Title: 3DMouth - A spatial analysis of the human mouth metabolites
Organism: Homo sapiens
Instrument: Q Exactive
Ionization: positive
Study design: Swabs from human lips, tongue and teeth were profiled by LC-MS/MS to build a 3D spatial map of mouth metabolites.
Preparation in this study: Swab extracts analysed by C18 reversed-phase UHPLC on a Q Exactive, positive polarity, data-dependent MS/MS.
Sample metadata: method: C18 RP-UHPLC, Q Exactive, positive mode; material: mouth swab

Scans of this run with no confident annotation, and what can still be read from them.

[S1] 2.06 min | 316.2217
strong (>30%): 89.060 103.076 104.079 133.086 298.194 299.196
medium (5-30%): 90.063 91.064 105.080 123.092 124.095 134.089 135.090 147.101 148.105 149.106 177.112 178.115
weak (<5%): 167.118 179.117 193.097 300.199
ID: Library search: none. No formula scored well. Mass differences fit NH3 to 299.196. Small ions: 89.060 C4H9O2+.

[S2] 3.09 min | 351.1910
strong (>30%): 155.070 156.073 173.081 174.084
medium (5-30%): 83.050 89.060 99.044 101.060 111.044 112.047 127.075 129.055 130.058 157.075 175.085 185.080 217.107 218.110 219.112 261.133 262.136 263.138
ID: Ion C16H29O8+, likely [M+H]+ of C16H28O8; structure open. What was isolated is the M+2 isotope of that ion. Confidence 0.75.

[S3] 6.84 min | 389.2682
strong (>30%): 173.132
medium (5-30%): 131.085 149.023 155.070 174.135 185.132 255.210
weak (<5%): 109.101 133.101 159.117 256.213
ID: [M+H]+ of C24H36O4; best candidate, uncertain: CC(C)c1ccc2c(c1)CCC1C(C)(C(=O)OCCOCCO)CCCC21C. Class: Prenol lipids. Confidence 0.52.
Possible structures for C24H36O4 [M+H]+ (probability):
- CC(C)c1ccc2c(c1)CCC1C(C)(C(=O)OCCOCCO)CCCC21C (52%)
- CC(C)c1ccc2c(c1)CCC1CC(C)(C(=O)OCCOCCO)CCC21C (4%)
- other (44%)
Peaks:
- m/z 131.085 C10H11+
- m/z 149.023 C8H5O3+
- m/z 159.117 C12H15+
- m/z 173.132 C13H17+
- m/z 185.132 C14H17+
- m/z 255.210 C19H27+

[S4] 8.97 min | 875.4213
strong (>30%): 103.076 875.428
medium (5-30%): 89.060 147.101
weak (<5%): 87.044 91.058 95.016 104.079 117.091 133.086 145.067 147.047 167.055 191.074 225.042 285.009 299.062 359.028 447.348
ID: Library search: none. No formula scored well. Small ions: 89.060 C4H9O2+, 87.044 C4H7O2+.
